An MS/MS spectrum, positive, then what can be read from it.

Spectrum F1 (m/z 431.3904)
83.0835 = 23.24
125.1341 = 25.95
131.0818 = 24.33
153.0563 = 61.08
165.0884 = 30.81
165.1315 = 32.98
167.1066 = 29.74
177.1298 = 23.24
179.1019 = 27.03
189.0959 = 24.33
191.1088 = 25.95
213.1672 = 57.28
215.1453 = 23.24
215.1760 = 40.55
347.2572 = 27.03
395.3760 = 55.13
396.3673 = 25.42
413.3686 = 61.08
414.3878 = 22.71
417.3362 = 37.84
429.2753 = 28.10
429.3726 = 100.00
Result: Small ions: 167.1066 C10H15O2+, 131.0818 C5H11N2O2+. Retention time: 11.8 min.

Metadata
Source: Mus musculus
Mass spectrometer: Bruker impact HD (Q-TOF)
Time: embryonic day 17.5
Material: feces
Study: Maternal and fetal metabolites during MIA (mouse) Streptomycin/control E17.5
